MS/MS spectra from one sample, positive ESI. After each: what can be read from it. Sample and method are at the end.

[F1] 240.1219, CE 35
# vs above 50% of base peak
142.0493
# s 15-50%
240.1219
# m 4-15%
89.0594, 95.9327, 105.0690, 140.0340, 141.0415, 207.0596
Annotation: [M+H]+ of C12H17NO4; best candidate, uncertain: Dihydroisoflavipucine, Cc1cc2c(c(=O)[nH]1)OC(C(O)CC(C)C)O2. Class: Pyridines and derivatives. RT 2.4 min.
Annotated peaks: 240.1219 = C12H18NO4+ (precursor); 142.0493 = C6H8NO3+ loss of C6H10O; 140.0340 = C6H6NO3+ loss of C6H12O; 105.0690 = C8H9+ loss of C4H9NO4; 89.0594 = C4H9O2+ loss of C8H9NO2
Structure candidates for C12H17NO4 [M+H]+, most likely first: Dihydroisoflavipucine, Cc1cc2c(c(=O)[nH]1)OC(C(O)CC(C)C)O2 0.62; none of these 0.38

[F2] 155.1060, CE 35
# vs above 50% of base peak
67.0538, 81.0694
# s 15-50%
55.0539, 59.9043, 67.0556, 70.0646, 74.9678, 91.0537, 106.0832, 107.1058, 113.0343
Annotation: Unknown. RT 2.2 min.

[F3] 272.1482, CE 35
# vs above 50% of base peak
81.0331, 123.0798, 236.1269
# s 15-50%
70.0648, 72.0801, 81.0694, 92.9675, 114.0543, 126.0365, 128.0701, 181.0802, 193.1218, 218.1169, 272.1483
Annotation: C13H22NO5+; most likely C13H21NO5 as [M+H]+. No structure assigned. A better scan would help confirm this. RT 2.4 min.
Annotated peaks: 272.1483 = C13H22NO5+ (precursor); 236.1269 = C13H18NO3+ loss of 2 H2O; 218.1169 = C13H16NO2+ loss of 3 H2O; 193.1218 = C12H17O2+ loss of CH5NO3; 128.0701 = C6H10NO2+ loss of C7H12O3; 123.0798 = C8H11O+ loss of C5H11NO4; 114.0543 = C5H8NO2+ loss of C8H14O3; 81.0694 = C6H9+ loss of C7H13NO5; 81.0331 = C5H5O+ loss of C8H17NO4; 72.0801 = C4H10N+; 70.0648 = C4H8N+

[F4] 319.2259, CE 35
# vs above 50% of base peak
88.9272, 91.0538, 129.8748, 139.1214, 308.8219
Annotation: Composition C20H31O3+; not identified further. Some main peaks are unassigned, so the spectrum may be mixed. RT 2.3 min.

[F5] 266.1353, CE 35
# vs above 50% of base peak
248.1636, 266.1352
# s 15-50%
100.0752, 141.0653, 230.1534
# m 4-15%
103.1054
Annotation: Composition C12H21NNaO4+; not identified further. Another ion of the same compound would help confirm this. RT 2.3 min.

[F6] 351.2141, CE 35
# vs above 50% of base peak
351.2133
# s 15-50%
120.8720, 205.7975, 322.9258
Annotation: Ion formula probably C20H31O5+. A better scan would help confirm this. RT 2.3 min.

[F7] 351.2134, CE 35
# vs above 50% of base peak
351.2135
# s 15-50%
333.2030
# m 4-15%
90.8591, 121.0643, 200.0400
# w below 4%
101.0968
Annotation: Ion formula probably C18H32NaO5+. Another ion of the same compound would help confirm this. RT 2.2 min.

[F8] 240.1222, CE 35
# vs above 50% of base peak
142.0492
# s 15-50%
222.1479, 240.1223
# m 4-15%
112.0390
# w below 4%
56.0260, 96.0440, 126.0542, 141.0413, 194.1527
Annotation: [M+H]+ of C12H17NO4; best candidate, uncertain: Dihydroisoflavipucine, Cc1cc2c(c(=O)[nH]1)OC(C(O)CC(C)C)O2. Class: Pyridines and derivatives. RT 2.3 min.
Annotated peaks: 240.1223 = C12H18NO4+ (precursor); 142.0492 = C6H8NO3+ loss of C6H10O; 112.0390 = C5H6NO2+ loss of C7H12O2
Structure candidates for C12H17NO4 [M+H]+, most likely first: Dihydroisoflavipucine, Cc1cc2c(c(=O)[nH]1)OC(C(O)CC(C)C)O2 0.62; none of these 0.38

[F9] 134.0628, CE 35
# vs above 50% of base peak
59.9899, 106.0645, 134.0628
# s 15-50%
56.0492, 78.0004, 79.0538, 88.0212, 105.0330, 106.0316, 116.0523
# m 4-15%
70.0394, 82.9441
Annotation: C5H12NOS+; most likely C5H11NOS as [M+H]+. No structure assigned. A better scan would help confirm this. RT 2.4 min.
Annotated peaks: 134.0628 = C5H12NOS+ (precursor); 116.0523 = C5H10NS+ loss of H2O; 106.0316 = C3H8NOS+ loss of C2H4; 88.0212 = C3H6NS+ loss of C2H6O; 78.0004 = CH4NOS+ loss of C4H8; 59.9899 = CH2NS+ loss of C4H10O; 56.0492 = C3H6N+ loss of C2H6OS

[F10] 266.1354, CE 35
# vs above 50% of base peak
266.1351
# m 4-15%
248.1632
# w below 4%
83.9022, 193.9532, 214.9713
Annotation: Composition C12H21NNaO4+; not identified further. Another ion of the same compound would help confirm this. RT 2.2 min.

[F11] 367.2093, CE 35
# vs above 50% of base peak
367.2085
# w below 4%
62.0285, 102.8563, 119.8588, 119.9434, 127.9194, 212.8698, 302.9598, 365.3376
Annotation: Ion formula probably C18H32NaO6+. A better scan would help confirm this. RT 2.4 min.

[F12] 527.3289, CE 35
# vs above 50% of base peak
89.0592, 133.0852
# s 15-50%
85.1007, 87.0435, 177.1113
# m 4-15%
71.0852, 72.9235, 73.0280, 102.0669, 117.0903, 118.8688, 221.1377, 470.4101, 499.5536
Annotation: Unknown. The spectrum may be mixed. RT 2.2 min.

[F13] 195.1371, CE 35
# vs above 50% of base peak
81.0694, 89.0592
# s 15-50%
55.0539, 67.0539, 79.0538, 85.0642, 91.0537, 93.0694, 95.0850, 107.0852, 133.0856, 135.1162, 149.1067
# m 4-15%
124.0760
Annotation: C12H19O2+; most likely C12H18O2 as [M+H]+. No structure assigned. The spectrum may be mixed. RT 2.2 min.
Annotated peaks: 135.1162 = C10H15+ loss of C2H4O2; 107.0852 = C8H11+ loss of C4H8O2; 95.0850 = C7H11+ loss of C5H8O2; 93.0694 = C7H9+ loss of C5H10O2; 91.0537 = C7H7+ loss of C5H12O2; 85.0642 = C5H9O+ loss of C7H10O; 81.0694 = C6H9+ loss of C6H10O2; 79.0538 = C6H7+ loss of C6H12O2; 67.0539 = C5H7+ loss of C7H12O2; 55.0539 = C4H7+ loss of C8H12O2

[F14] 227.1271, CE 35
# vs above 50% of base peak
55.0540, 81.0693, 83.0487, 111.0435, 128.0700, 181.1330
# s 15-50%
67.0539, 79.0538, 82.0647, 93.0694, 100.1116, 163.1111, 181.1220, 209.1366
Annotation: Precursor loses CH2O2 to 181.1220, CH2O2 + H2O to 163.1111, C6H10O4 to 81.0693. The spectrum may be mixed. RT 2.3 min.

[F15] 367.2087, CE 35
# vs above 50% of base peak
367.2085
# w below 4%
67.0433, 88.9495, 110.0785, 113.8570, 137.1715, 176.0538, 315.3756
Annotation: Ion formula probably C18H32NaO6+. A better scan would help confirm this. RT 2.4 min.

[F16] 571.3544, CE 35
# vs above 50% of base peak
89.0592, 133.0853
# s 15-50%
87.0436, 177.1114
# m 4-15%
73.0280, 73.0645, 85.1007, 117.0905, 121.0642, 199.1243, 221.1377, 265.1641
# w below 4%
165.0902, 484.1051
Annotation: Not annotated. The spectrum may be mixed. RT 2.3 min.

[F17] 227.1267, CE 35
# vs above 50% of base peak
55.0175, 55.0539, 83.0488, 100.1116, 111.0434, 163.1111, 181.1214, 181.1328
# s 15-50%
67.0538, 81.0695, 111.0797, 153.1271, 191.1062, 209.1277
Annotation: Ion formula probably C12H19O4+. RT 2.2 min.
Annotated peaks: 191.1062 = C12H15O2+ loss of 2 H2O; 181.1214 = C11H17O2+ loss of CH2O2; 163.1111 = C11H15O+ loss of CH2O2 + H2O; 153.1271 = C10H17O+ loss of C2H2O3; 111.0797 = C7H11O+ loss of C5H8O3; 111.0434 = C6H7O2+ loss of C6H12O2; 83.0488 = C5H7O+ loss of C7H12O3; 81.0695 = C6H9+ loss of C6H10O4; 67.0538 = C5H7+ loss of C7H12O4; 55.0539 = C4H7+ loss of C8H12O4; 55.0175 = C3H3O+ loss of C9H16O3

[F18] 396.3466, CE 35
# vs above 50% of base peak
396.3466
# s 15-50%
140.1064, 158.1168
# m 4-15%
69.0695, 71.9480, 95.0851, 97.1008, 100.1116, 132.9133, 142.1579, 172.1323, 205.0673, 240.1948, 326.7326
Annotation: Candidate ion formulas, none certain: C24H46NO3+ 0.78. The first would be C24H45NO3 as [M+H]+. Assuming C24H46NO3+: main product ions: 240.1948 C14H26NO2+, 172.1323 C9H18NO2+, 158.1168 C8H16NO2+, 142.1579 C9H20N+, 140.1064 C8H14NO+, 100.1116 C6H14N+, 97.1008 C7H13+, 95.0851 C7H11+, 69.0695 C5H9+. RT 2.4 min.

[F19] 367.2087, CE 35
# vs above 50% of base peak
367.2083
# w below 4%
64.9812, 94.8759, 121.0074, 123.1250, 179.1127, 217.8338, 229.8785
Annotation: Ion formula probably C18H32NaO6+. A better scan would help confirm this. RT 2.3 min.

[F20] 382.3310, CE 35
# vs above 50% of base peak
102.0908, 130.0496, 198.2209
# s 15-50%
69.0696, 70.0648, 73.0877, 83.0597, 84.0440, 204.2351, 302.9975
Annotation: Ion formula probably C23H44NO3+. A better scan would help confirm this. RT 2.3 min.
Annotated peaks: 198.2209 = C13H28N+ loss of C10H16O3; 130.0496 = C5H8NO3+; 102.0908 = C5H12NO+; 84.0440 = C4H6NO+; 70.0648 = C4H8N+; 69.0696 = C5H9+

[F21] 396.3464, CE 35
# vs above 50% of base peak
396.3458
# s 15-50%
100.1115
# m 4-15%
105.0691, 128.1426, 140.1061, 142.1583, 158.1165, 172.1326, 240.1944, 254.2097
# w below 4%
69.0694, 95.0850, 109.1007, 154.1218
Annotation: C24H46NO3+; most likely C24H45NO3 as [M+H]+. No structure assigned. A better scan would help confirm this. RT 2.3 min.
Annotated peaks: 396.3458 = C24H46NO3+ (precursor); 254.2097 = C15H28NO2+ loss of C9H18O; 240.1944 = C14H26NO2+ loss of C10H20O; 172.1326 = C9H18NO2+; 158.1165 = C8H16NO2+; 154.1218 = C9H16NO+; 142.1583 = C9H20N+; 140.1061 = C8H14NO+; 128.1426 = C8H18N+; 109.1007 = C8H13+; 105.0691 = C8H9+; 100.1115 = C6H14N+; 95.0850 = C7H11+; 69.0694 = C5H9+
Structure candidates for C24H45NO3 [M+H]+, most likely first: 4-[(hexadecanoylamino)methyl]cyclohexane-1-carboxylic acid, CCCCCCCCCCCCCCCC(=O)NCC1CCC(C(=O)O)CC1 0.19; none of these 0.81

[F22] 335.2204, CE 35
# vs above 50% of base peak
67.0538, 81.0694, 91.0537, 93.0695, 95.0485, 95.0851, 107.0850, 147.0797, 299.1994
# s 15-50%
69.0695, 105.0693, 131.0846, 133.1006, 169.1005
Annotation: C20H31O4+; most likely C20H30O4 as [M+H]+. No structure assigned. RT 2.2 min.
Annotated peaks: 299.1994 = C20H27O2+ loss of 2 H2O; 169.1005 = C13H13+ loss of C7H18O4; 147.0797 = C10H11O+ loss of C10H20O3; 133.1006 = C10H13+; 131.0846 = C10H11+; 107.0850 = C8H11+; 105.0693 = C8H9+; 95.0851 = C7H11+; 95.0485 = C6H7O+; 93.0695 = C7H9+; 91.0537 = C7H7+; 81.0694 = C6H9+; 69.0695 = C5H9+; 67.0538 = C5H7+

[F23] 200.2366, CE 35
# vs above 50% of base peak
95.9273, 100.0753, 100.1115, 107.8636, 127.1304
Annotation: Ion formula probably C13H30N+. Some main peaks are unassigned, so the spectrum may be mixed. RT 2.4 min.

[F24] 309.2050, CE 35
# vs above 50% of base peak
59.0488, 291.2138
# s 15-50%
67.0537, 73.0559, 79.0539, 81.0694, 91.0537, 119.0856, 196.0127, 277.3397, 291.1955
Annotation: Ion formula probably C18H29O4+. RT 2.3 min.
Annotated peaks: 119.0856 = C9H11+ loss of C9H18O4; 91.0537 = C7H7+; 81.0694 = C6H9+; 79.0539 = C6H7+; 67.0537 = C5H7+; 59.0488 = C3H7O+
Structure candidates for C18H28O4 [M+H]+, most likely first: CCCCCC1CCCC2(C)OC3C=CC(=O)OC3CC2O1 0.14; CCC(O)C=CC1C=CC(=O)C1CCCCCCCC(=O)O 0.06; none of these 0.80

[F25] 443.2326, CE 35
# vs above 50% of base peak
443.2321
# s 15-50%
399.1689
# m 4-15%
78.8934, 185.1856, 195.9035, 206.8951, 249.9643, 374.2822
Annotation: Composition C28H31N2O3+; not identified further. A better scan would help confirm this. RT 2.4 min.

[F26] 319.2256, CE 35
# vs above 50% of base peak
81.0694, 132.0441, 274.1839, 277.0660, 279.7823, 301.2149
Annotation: Ion formula probably C20H31O3+. RT 2.2 min.

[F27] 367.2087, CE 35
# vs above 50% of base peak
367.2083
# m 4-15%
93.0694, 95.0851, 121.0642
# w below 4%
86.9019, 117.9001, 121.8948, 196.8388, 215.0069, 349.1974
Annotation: Ion formula probably C20H31O6+. A better scan would help confirm this. RT 2.1 min.

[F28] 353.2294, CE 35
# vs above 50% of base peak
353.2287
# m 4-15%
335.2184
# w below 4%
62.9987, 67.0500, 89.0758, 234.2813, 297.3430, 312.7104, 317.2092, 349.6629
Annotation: Ion formula probably C18H34NaO5+. Another ion of the same compound would help confirm this. RT 2.2 min.

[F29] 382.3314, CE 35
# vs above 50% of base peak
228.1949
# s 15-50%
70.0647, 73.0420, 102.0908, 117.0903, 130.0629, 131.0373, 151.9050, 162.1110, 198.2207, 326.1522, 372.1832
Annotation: Ion formula probably C23H44NO3+. A better scan would help confirm this. RT 2.4 min.
Annotated peaks: 228.1949 = C13H26NO2+ loss of C10H18O; 198.2207 = C13H28N+ loss of C10H16O3; 162.1110 = C7H16NO3+; 117.0903 = C6H13O2+; 102.0908 = C5H12NO+; 70.0647 = C4H8N+

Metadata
Instrument: Obitrap ID-X Tribrid
Study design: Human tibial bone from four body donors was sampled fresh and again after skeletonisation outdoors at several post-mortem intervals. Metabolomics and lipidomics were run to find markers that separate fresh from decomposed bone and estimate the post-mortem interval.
Sample: method: HILIC, positive ESI, metabolomics; run type: pooled QC; material: Bone
Title: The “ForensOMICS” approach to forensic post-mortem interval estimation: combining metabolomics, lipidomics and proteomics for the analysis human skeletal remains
